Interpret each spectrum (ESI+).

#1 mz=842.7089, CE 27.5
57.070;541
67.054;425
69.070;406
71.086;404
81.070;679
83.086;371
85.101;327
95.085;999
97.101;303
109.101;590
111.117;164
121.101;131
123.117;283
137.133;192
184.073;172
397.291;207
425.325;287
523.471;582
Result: Tentative composition C53H94NO6+. RT = 1393 s

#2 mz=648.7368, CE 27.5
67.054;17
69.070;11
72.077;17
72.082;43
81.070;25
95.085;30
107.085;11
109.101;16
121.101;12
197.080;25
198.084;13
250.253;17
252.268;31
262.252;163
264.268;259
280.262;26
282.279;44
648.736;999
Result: Small ions: 109.101 C8H13+, 95.085 C7H11+, 81.070 C6H9+, 67.054 C5H7+. Formula candidates: C45H94N+, score 0.46. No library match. RT = 1394 s

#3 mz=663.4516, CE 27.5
57.034;47 [C3H5O+]
57.070;112 [C4H9+]
69.070;58 [C5H9+]
71.086;93 [C5H11+]
81.070;74 [C6H9+]
83.085;73 [C6H11+]
85.101;76 [C6H13+]
95.085;103 [C7H11+]
97.101;66 [C7H13+]
109.101;62 [C8H13+]
337.273;89
339.288;100
341.303;56
412.772;73
439.202;284 [C26H32O4P+]
495.265;999 [C30H40O4P+]
551.327;414 [C34H48O4P+]
607.391;110 [C38H56O4P+ (loss of C4H8)]
Result: Tentative composition C42H64O4P+. This spectrum alone may not be enough to confirm it. RT = 1396 s.
Chance of each structure for C42H63O4P [M+H]+: 28% Tris(2,4-di-tert-butylphenyl)phosphate, CC(C)(C)c1ccc(OP(=O)(Oc2ccc(C(C)(C)C)cc2C(C)(C)C)Oc2ccc(C(C)(C)C)cc2C(C)(C)C)c(C(C)(C)C)c1; 72% none of these

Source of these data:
Mass spectrometer: Thermo Q Exactive Orbitrap
Method: positive mode
Run type: pooled QC
This injection: genotype: CHCHD10 S55L Het; material: Heart; treatment: Control Diet; chromatography: Reversed phase; Imtakt Cadenza CD-C18 (150 x 2.1mm, 3um)
Title: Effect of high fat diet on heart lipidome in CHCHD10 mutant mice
